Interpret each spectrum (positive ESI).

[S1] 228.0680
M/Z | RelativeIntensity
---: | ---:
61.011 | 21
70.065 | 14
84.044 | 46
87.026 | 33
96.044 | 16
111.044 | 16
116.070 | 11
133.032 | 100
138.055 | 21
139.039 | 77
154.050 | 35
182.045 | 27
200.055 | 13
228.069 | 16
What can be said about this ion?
Best ion formula, uncertain: C10H14NO3S+. A better scan would help confirm this. RT = 113 s.
Annotated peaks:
61.011: C2H5S+
70.065: C4H8N+
84.044: C4H6NO+
87.026: C4H7S+
96.044: C5H6NO+
111.044: C6H7O2+
116.070: C5H10NO2+
133.032: C5H9O2S+ (loss of C5H5NO)
138.055: C7H8NO2+ (loss of C3H6OS)
139.039: C7H7O3+ (loss of C3H7NS)
154.050: C7H8NO3+ (loss of C3H6S)
228.069: precursor
Candidates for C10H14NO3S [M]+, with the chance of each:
CSCCC(C(=O)O)[n+]1cccc(O)c1 (in silico) (15%)
none of these (85%)

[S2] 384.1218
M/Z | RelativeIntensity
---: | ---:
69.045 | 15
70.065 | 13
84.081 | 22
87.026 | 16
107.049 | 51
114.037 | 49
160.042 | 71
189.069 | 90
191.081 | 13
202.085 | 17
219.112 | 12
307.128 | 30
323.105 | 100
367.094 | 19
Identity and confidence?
Likely formula C16H21N3O6S ([M+H]+, ion C16H22N3O6S+). Likely class: Carboxylic acids and derivatives. RT = 111 s.
Annotated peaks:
69.045: C3H5N2+
70.065: C4H8N+
84.081: C5H10N+
87.026: C4H7S+
107.049: C7H7O+
114.037: C5H8NS+
160.042: C6H10NO2S+
191.081: C10H11N2O2+
202.085: C12H12NO2+
219.112: C12H15N2O2+
307.128: C15H19N2O5+ (loss of CH3NOS)
323.105: C15H19N2O4S+ (loss of CH3NO2)
367.094: C16H19N2O6S+ (loss of NH3)
Candidates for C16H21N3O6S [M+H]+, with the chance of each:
amoxicilloic acid, CC1(C)SC(C(NC(=O)C(N)c2ccc(O)cc2)C(=O)O)NC1C(=O)O (50%)
CC(C)(S)C(N=CC(NC(=O)C(N)c1ccc(O)cc1)C(=O)O)C(=O)O (4%)
none of these (46%)

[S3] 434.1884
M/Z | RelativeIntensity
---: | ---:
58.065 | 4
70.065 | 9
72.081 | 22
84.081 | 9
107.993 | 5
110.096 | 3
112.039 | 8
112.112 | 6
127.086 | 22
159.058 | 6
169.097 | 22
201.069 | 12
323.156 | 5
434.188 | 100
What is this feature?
Likely formula C17H31N5O4S2 ([M+H]+, ion C17H32N5O4S2+). RT = 109 s.
Annotated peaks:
58.065: C3H8N+
70.065: C4H8N+
72.081: C4H10N+
84.081: C5H10N+
107.993: C2H6NS2+
110.096: C7H12N+
112.039: C5H6NO2+
112.112: C7H14N+
127.086: C6H11N2O+
159.058: C6H11N2OS+
169.097: C8H13N2O2+
201.069: C8H13N2O2S+
323.156: C12H27N4O2S2+
434.188: precursor

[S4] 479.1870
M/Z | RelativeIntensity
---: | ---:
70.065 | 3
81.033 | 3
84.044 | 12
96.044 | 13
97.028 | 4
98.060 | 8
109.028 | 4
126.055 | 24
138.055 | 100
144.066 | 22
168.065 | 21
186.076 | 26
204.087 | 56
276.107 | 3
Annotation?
Likely (NAG)(NAM)-None, CC(=O)NC1C(OC2C(CO)OC(O)C(NC(C)=O)C2OC(C)C(=O)O)OC(CO)C(O)C1O or a close isomer (C19H32N2O13, [M+H-H2O]+). Likely class: Organooxygen compounds. RT = 101 s.
Annotated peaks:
84.044: C4H6NO+
96.044: C5H6NO+
97.028: C5H5O2+
98.060: C5H8NO+
109.028: C6H5O2+
126.055: C6H8NO2+
138.055: C7H8NO2+
144.066: C6H10NO3+
168.065: C8H10NO3+
186.076: C8H12NO4+
204.087: C8H14NO5+
Candidates, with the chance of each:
(NAG)(NAM)-None, CC(=O)NC1C(OC2C(CO)OC(O)C(NC(C)=O)C2OC(C)C(=O)O)OC(CO)C(O)C1O as [M+H-H2O]+ (48%)
(NAG)(anNAM)-None, CC(=O)NC1C(OC2C3COC(O3)C(NC(C)=O)C2OC(C)C(=O)O)OC(CO)C(O)C1O as [M+H]+ (7%)
beta-MurNAc-(1->4)-GlcpNAc, CC(=O)NC1C(O)OC(CO)C(OC2OC(CO)C(O)C(OC(C)C(=O)O)C2NC(C)=O)C1O as [M+H-H2O]+ (7%)
CC(=O)NC1C(OC(=O)C(C)OC2C(O)C(CO)OC(O)C2NC(C)=O)OC(CO)C(O)C1O as [M+H-H2O]+ (3%)
none of these (35%)

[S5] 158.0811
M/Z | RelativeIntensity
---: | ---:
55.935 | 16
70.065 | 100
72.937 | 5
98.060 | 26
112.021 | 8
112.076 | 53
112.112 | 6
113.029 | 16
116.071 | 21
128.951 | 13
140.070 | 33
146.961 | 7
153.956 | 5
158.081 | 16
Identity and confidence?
[M+H]+ of C7H11NO3, probably N-acetylproline, CC(=O)N1CCCC1C(=O)O. RT = 111 s.
Annotated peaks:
70.065: C4H8N+ pyrrolinium (proline/pyrrolidine immonium)
98.060: C5H8NO+ (loss of C2H4O2)
112.076: C6H10NO+ (loss of CH2O2)
116.071: C5H10NO2+ (loss of C2H2O)
140.070: C7H10NO2+ (loss of H2O)
158.081: precursor
Candidates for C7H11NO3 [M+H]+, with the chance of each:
N-acetylproline, CC(=O)N1CCCC1C(=O)O (83%)
none of these (17%)

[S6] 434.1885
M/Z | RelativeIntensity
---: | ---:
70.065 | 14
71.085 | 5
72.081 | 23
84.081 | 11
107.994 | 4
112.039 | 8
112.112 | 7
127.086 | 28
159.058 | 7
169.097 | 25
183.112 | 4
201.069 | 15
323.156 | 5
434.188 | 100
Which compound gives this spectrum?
Best ion formula, uncertain: C17H32N5O4S2+. RT = 113 s.
Annotated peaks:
70.065: C4H8N+
71.085: C5H11+
72.081: C4H10N+
84.081: C5H10N+
107.994: C2H6NS2+
112.039: C5H6NO2+
112.112: C7H14N+
127.086: C6H11N2O+
159.058: C6H11N2OS+
169.097: C8H13N2O2+
183.112: C9H15N2O2+
323.156: C12H27N4O2S2+
434.188: precursor

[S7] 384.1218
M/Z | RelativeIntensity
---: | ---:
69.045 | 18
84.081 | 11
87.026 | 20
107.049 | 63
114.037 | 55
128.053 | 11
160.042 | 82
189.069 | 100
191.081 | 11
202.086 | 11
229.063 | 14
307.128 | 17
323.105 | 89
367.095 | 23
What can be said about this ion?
[M+H]+ of C16H21N3O6S; a weak lead is amoxicilloic acid, CC1(C)SC(C(NC(=O)C(N)c2ccc(O)cc2)C(=O)O)NC1C(=O)O or something close to it. Likely class: Carboxylic acids and derivatives. RT = 104 s.
Annotated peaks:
69.045: C3H5N2+
84.081: C5H10N+
87.026: C4H7S+
107.049: C7H7O+
114.037: C5H8NS+
128.053: C6H10NS+
160.042: C6H10NO2S+
191.081: C10H11N2O2+
202.086: C12H12NO2+
229.063: C9H13N2O3S+
307.128: C15H19N2O5+ (loss of CH3NOS)
323.105: C15H19N2O4S+ (loss of CH3NO2)
367.095: C16H19N2O6S+ (loss of NH3)
Candidates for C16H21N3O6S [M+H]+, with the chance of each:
amoxicilloic acid, CC1(C)SC(C(NC(=O)C(N)c2ccc(O)cc2)C(=O)O)NC1C(=O)O (50%)
CC(C)(S)C(N=CC(NC(=O)C(N)c1ccc(O)cc1)C(=O)O)C(=O)O (4%)
none of these (46%)

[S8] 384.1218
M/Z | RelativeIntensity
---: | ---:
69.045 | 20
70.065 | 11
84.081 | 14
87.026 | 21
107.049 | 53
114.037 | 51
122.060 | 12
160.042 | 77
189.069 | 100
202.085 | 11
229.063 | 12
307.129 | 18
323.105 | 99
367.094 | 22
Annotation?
[M+H]+ of C16H21N3O6S; a weak lead is amoxicilloic acid, CC1(C)SC(C(NC(=O)C(N)c2ccc(O)cc2)C(=O)O)NC1C(=O)O or something close to it. RT = 107 s.
Annotated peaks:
69.045: C3H5N2+
70.065: C4H8N+
84.081: C5H10N+
87.026: C4H7S+
107.049: C7H7O+
114.037: C5H8NS+
122.060: C7H8NO+
160.042: C6H10NO2S+
202.085: C12H12NO2+
229.063: C9H13N2O3S+
307.129: C15H19N2O5+ (loss of CH3NOS)
323.105: C15H19N2O4S+ (loss of CH3NO2)
Candidates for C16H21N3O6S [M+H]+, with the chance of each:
amoxicilloic acid, CC1(C)SC(C(NC(=O)C(N)c2ccc(O)cc2)C(=O)O)NC1C(=O)O (50%)
CC(C)(S)C(N=CC(NC(=O)C(N)c1ccc(O)cc1)C(=O)O)C(=O)O (4%)
none of these (46%)

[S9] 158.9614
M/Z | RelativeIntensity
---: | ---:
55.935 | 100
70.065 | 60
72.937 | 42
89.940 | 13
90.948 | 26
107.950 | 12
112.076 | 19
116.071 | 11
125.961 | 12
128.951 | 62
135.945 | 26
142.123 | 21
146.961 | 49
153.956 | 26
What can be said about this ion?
Reads as iron adduct ion (FeC3H5NO3+). RT = 113 s

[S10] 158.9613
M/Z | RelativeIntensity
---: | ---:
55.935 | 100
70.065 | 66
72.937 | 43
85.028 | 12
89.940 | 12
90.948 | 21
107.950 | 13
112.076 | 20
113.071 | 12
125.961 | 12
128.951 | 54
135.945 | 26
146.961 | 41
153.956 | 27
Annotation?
Reads as iron adduct ion (FeC3H5NO3+). RT = 106 s

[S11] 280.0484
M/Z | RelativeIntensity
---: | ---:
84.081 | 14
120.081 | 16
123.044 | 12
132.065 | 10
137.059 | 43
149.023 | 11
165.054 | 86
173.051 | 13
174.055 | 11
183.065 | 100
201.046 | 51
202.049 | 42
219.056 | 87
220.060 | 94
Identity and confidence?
Best ion formula, uncertain: C9H14NO7S+. RT = 111 s.
Annotated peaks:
123.044: C7H7O2+
137.059: C8H9O2+
149.023: C8H5O3+
183.065: C9H11O4+ (loss of H3NO3S)
201.046: C8H11NO3S+•

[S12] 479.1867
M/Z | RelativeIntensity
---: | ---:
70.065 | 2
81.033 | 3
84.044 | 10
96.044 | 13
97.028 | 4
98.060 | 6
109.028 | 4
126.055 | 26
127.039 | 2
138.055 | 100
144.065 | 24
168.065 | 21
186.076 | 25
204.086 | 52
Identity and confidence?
Likely (NAG)(NAM)-None, CC(=O)NC1C(OC2C(CO)OC(O)C(NC(C)=O)C2OC(C)C(=O)O)OC(CO)C(O)C1O or a close isomer (C19H32N2O13, [M+H-H2O]+). RT = 112 s.
Annotated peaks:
84.044: C4H6NO+
96.044: C5H6NO+
98.060: C5H8NO+
126.055: C6H8NO2+
138.055: C7H8NO2+
144.065: C6H10NO3+
168.065: C8H10NO3+
186.076: C8H12NO4+
204.086: C8H14NO5+
Candidates, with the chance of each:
(NAG)(NAM)-None, CC(=O)NC1C(OC2C(CO)OC(O)C(NC(C)=O)C2OC(C)C(=O)O)OC(CO)C(O)C1O as [M+H-H2O]+ (48%)
(NAG)(anNAM)-None, CC(=O)NC1C(OC2C3COC(O3)C(NC(C)=O)C2OC(C)C(=O)O)OC(CO)C(O)C1O as [M+H]+ (7%)
beta-MurNAc-(1->4)-GlcpNAc, CC(=O)NC1C(O)OC(CO)C(OC2OC(CO)C(O)C(OC(C)C(=O)O)C2NC(C)=O)C1O as [M+H-H2O]+ (7%)
CC(=O)NC1C(OC(=O)C(C)OC2C(O)C(CO)OC(O)C2NC(C)=O)OC(CO)C(O)C1O as [M+H-H2O]+ (3%)
none of these (35%)

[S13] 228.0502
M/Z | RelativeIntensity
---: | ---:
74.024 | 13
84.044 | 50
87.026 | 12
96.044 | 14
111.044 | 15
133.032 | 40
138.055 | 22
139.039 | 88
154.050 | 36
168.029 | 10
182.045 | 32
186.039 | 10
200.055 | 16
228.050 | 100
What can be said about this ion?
Best ion formula, uncertain: C9H10NO6+. RT = 106 s.
Annotated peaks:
74.024: C2H4NO2+
84.044: C4H6NO+
96.044: C5H6NO+
111.044: C6H7O2+
138.055: C7H8NO2+ (loss of C2H2O4)
139.039: C7H7O3+ (loss of C2H3NO3)
154.050: C7H8NO3+ (loss of C2H2O3)
168.029: C7H6NO4+ (loss of C2H4O2)
182.045: C8H8NO4+ (loss of CH2O2)
186.039: C7H8NO5+ (loss of C2H2O)
200.055: C8H10NO5+ (loss of CO)
228.050: precursor

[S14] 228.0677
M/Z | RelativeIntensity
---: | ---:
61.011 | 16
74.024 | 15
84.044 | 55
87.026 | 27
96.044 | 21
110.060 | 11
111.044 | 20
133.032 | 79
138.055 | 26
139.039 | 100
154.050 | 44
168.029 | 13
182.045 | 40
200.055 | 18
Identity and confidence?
Best ion formula, uncertain: C10H14NO3S+. A better scan would help confirm this. RT = 109 s.
Annotated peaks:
61.011: C2H5S+
74.024: C2H4NO2+
84.044: C4H6NO+
87.026: C4H7S+
96.044: C5H6NO+
110.060: C6H8NO+
111.044: C6H7O2+
133.032: C5H9O2S+ (loss of C5H5NO)
138.055: C7H8NO2+ (loss of C3H6OS)
139.039: C7H7O3+ (loss of C3H7NS)
154.050: C7H8NO3+ (loss of C3H6S)
Candidates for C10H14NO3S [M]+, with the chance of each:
CSCCC(C(=O)O)[n+]1cccc(O)c1 (in silico) (13%)
none of these (87%)

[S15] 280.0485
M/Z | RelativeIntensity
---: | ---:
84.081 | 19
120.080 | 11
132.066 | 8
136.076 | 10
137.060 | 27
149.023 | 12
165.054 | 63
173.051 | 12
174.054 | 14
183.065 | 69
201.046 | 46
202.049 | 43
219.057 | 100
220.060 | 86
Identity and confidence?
Best ion formula, uncertain: C9H14NO7S+. RT = 103 s.
Annotated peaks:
137.060: C8H9O2+
149.023: C8H5O3+
183.065: C9H11O4+ (loss of H3NO3S)
201.046: C8H11NO3S+•

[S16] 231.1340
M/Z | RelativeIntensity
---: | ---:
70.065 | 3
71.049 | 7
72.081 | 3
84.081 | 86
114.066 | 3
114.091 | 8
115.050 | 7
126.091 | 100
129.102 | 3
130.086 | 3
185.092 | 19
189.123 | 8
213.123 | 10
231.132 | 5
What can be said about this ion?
[M+H]+ of C10H18N2O4, probably N,N'-Diacetyl-lysine, CC(=O)NCCCCC(NC(C)=O)C(=O)O. RT = 102 s.
Annotated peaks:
71.049: C4H7O+
84.081: C5H10N+
114.091: C6H12NO+
115.050: C4H7N2O2+
126.091: C7H12NO+
185.092: C8H13N2O3+ (loss of C2H6O)
189.123: C8H17N2O3+ (loss of C2H2O)
213.123: C10H17N2O3+ (loss of H2O)
231.132: precursor
Candidates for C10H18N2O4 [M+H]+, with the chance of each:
N,N'-Diacetyl-lysine, CC(=O)NCCCCC(NC(C)=O)C(=O)O (76%)
none of these (24%)

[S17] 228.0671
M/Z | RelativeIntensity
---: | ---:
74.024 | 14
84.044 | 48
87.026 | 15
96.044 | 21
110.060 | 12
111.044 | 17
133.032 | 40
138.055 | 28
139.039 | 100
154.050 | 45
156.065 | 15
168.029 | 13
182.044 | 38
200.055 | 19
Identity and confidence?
Small ions: 154.050 C7H8NO3+, 139.039 C7H7O3+, 138.055 C7H8NO2+, 111.044 C6H7O2+, 110.060 C6H8NO+, 96.044 C5H6NO+, 84.044 C4H6NO+, 74.024 C2H4NO2+. Formula: undetermined. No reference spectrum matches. RT = 101 s

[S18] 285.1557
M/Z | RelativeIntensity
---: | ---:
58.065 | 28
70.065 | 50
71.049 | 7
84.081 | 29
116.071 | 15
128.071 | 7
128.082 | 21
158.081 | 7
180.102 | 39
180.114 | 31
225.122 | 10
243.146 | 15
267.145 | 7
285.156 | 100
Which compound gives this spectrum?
Likely formula C12H20N4O4 ([M+H]+, ion C12H21N4O4+). A better scan would help confirm this. RT = 112 s.
Annotated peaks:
58.065: C3H8N+
70.065: C4H8N+
71.049: C4H7O+
84.081: C5H10N+
116.071: C5H10NO2+
128.071: C6H10NO2+
128.082: C5H10N3O+
158.081: C7H12NO3+
180.102: C10H14NO2+
180.114: C9H14N3O+
243.146: C10H19N4O3+ (loss of C2H2O)
267.145: C12H19N4O3+ (loss of H2O)
285.156: precursor

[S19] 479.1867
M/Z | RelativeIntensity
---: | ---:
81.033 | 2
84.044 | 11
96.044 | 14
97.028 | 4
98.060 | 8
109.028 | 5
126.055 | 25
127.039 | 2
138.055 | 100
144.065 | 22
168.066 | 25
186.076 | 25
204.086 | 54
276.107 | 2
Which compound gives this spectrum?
Likely (NAG)(NAM)-None, CC(=O)NC1C(OC2C(CO)OC(O)C(NC(C)=O)C2OC(C)C(=O)O)OC(CO)C(O)C1O or a close isomer (C19H32N2O13, [M+H-H2O]+). RT = 104 s.
Annotated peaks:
84.044: C4H6NO+
96.044: C5H6NO+
98.060: C5H8NO+
109.028: C6H5O2+
126.055: C6H8NO2+
138.055: C7H8NO2+
144.065: C6H10NO3+
168.066: C8H10NO3+
186.076: C8H12NO4+
204.086: C8H14NO5+
Candidates, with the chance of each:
(NAG)(NAM)-None, CC(=O)NC1C(OC2C(CO)OC(O)C(NC(C)=O)C2OC(C)C(=O)O)OC(CO)C(O)C1O as [M+H-H2O]+ (48%)
(NAG)(anNAM)-None, CC(=O)NC1C(OC2C3COC(O3)C(NC(C)=O)C2OC(C)C(=O)O)OC(CO)C(O)C1O as [M+H]+ (7%)
beta-MurNAc-(1->4)-GlcpNAc, CC(=O)NC1C(O)OC(CO)C(OC2OC(CO)C(O)C(OC(C)C(=O)O)C2NC(C)=O)C1O as [M+H-H2O]+ (7%)
CC(=O)NC1C(OC(=O)C(C)OC2C(O)C(CO)OC(O)C2NC(C)=O)OC(CO)C(O)C1O as [M+H-H2O]+ (3%)
none of these (35%)

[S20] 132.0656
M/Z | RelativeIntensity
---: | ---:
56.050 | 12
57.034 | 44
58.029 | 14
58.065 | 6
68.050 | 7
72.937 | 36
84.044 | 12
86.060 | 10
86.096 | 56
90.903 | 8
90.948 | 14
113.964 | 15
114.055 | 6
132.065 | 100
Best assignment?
Likely formula C5H9NO3 ([M+H]+, ion C5H10NO3+). RT = 103 s

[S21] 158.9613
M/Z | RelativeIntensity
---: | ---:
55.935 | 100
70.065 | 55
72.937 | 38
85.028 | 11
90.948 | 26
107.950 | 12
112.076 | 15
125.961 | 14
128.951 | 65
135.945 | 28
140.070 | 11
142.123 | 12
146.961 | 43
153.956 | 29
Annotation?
Reads as iron adduct ion (FeC3H5NO3+). RT = 102 s

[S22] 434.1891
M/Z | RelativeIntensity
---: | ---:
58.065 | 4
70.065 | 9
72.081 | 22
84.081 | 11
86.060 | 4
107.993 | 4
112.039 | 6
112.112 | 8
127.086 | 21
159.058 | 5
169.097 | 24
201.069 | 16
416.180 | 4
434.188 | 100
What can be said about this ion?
Likely formula C17H31N5O4S2 ([M+H]+, ion C17H32N5O4S2+). RT = 101 s.
Annotated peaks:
58.065: C3H8N+
70.065: C4H8N+
72.081: C4H10N+
84.081: C5H10N+
86.060: C4H8NO+
107.993: C2H6NS2+
112.039: C5H6NO2+
112.112: C7H14N+
127.086: C6H11N2O+
159.058: C6H11N2OS+
169.097: C8H13N2O2+
434.188: precursor

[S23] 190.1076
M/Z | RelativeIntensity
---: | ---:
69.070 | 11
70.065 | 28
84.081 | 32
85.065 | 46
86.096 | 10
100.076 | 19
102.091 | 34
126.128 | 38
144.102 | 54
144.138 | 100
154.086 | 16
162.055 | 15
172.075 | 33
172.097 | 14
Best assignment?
The ion is C8H16NO4+. RT = 101 s.
Annotated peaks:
69.070: C5H9+
70.065: C4H8N+
84.081: C5H10N+
85.065: C5H9O+
86.096: C5H12N+
100.076: C5H10NO+ (loss of C3H6O3)
102.091: C5H12NO+ (loss of C3H4O3)
144.102: C7H14NO2+ (loss of CH2O2)
154.086: C8H12NO2+ (loss of 2 H2O)
172.097: C8H14NO3+ (loss of H2O)

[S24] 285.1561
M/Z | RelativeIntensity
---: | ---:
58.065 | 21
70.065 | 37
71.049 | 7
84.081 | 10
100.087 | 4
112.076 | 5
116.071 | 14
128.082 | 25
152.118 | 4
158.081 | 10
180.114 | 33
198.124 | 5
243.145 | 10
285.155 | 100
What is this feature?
Likely formula C12H20N4O4 ([M+H]+, ion C12H21N4O4+). Likely class: Carboxylic acids and derivatives. RT = 100 s.
Annotated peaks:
58.065: C3H8N+
70.065: C4H8N+
71.049: C4H7O+
84.081: C5H10N+
100.087: C4H10N3+
112.076: C6H10NO+
116.071: C5H10NO2+
128.082: C5H10N3O+
152.118: C8H14N3+
158.081: C7H12NO3+
180.114: C9H14N3O+
198.124: C9H16N3O2+ (loss of C3H5NO2)
243.145: C10H19N4O3+ (loss of C2H2O)
285.155: precursor
Candidates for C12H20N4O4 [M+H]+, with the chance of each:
CC(=O)NC(CCCN=C1NC(=O)C(C)N1C)C(=O)O (in silico) (13%)
none of these (87%)

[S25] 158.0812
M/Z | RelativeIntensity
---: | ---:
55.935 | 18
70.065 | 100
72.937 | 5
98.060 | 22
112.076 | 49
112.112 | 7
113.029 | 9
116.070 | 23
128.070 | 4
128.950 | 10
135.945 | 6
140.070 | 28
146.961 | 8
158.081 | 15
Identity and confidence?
[M+H]+ of C7H11NO3, probably N-acetylproline, CC(=O)N1CCCC1C(=O)O. RT = 103 s.
Annotated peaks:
70.065: C4H8N+ pyrrolinium (proline/pyrrolidine immonium)
98.060: C5H8NO+ (loss of C2H4O2)
112.076: C6H10NO+ (loss of CH2O2)
116.070: C5H10NO2+ (loss of C2H2O)
128.070: C6H10NO2+ (loss of CH2O)
140.070: C7H10NO2+ (loss of H2O)
158.081: precursor
Candidates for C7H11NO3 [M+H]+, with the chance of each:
N-acetylproline, CC(=O)N1CCCC1C(=O)O (83%)
none of these (17%)

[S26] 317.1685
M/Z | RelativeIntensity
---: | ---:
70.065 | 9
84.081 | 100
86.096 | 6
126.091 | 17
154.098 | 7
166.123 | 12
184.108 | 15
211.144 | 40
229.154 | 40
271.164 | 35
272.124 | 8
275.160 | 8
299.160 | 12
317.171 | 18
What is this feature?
Best ion formula, uncertain: C14H25N2O6+. RT = 111 s.
Annotated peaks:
70.065: C4H8N+
84.081: C5H10N+
86.096: C5H12N+
126.091: C7H12NO+
166.123: C10H16NO+
211.144: C11H19N2O2+
229.154: C11H21N2O3+ (loss of C3H4O3)
271.164: C13H23N2O4+ (loss of CH2O2)
275.160: C12H23N2O5+ (loss of C2H2O)
299.160: C14H23N2O5+ (loss of H2O)
317.171: precursor

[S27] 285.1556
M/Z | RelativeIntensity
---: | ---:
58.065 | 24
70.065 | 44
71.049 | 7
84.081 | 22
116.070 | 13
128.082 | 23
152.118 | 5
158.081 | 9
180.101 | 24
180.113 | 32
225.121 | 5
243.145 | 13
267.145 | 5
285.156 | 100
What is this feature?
Likely formula C12H20N4O4 ([M+H]+, ion C12H21N4O4+). A better scan would help confirm this. RT = 108 s.
Annotated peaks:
58.065: C3H8N+
70.065: C4H8N+
71.049: C4H7O+
84.081: C5H10N+
116.070: C5H10NO2+
128.082: C5H10N3O+
152.118: C8H14N3+
158.081: C7H12NO3+
180.101: C10H14NO2+
180.113: C9H14N3O+
243.145: C10H19N4O3+ (loss of C2H2O)
267.145: C12H19N4O3+ (loss of H2O)
285.156: precursor

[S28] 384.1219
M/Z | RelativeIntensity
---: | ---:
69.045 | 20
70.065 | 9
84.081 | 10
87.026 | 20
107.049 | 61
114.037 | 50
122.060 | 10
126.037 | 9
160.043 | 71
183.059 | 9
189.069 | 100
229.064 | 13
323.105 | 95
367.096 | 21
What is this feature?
[M+H]+ of C16H21N3O6S; a weak lead is amoxicilloic acid, CC1(C)SC(C(NC(=O)C(N)c2ccc(O)cc2)C(=O)O)NC1C(=O)O or something close to it. RT = 100 s.
Annotated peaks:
69.045: C3H5N2+
70.065: C4H8N+
84.081: C5H10N+
87.026: C4H7S+
107.049: C7H7O+
114.037: C5H8NS+
122.060: C7H8NO+
126.037: C6H8NS+
160.043: C6H10NO2S+
183.059: C8H11N2OS+
229.064: C9H13N2O3S+
323.105: C15H19N2O4S+ (loss of CH3NO2)
367.096: C16H19N2O6S+ (loss of NH3)
Candidates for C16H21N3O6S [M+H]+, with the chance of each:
amoxicilloic acid, CC1(C)SC(C(NC(=O)C(N)c2ccc(O)cc2)C(=O)O)NC1C(=O)O (50%)
CC(C)(S)C(N=CC(NC(=O)C(N)c1ccc(O)cc1)C(=O)O)C(=O)O (4%)
none of these (46%)

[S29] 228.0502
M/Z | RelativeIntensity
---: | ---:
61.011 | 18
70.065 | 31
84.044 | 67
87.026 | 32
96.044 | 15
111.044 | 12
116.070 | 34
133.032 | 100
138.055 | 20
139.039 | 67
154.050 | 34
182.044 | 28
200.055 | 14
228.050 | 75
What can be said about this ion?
Best ion formula, uncertain: C9H10NO6+. RT = 113 s.
Annotated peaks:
84.044: C4H6NO+
96.044: C5H6NO+
111.044: C6H7O2+
138.055: C7H8NO2+ (loss of C2H2O4)
139.039: C7H7O3+ (loss of C2H3NO3)
154.050: C7H8NO3+ (loss of C2H2O3)
182.044: C8H8NO4+ (loss of CH2O2)
200.055: C8H10NO5+ (loss of CO)
228.050: precursor

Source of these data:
Organism or sample type: Mus musculus
Instrument: Q Exactive
Sample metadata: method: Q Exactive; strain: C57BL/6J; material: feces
Dataset: Hyperglycemic Gut Antibiotic Resilience
MassIVE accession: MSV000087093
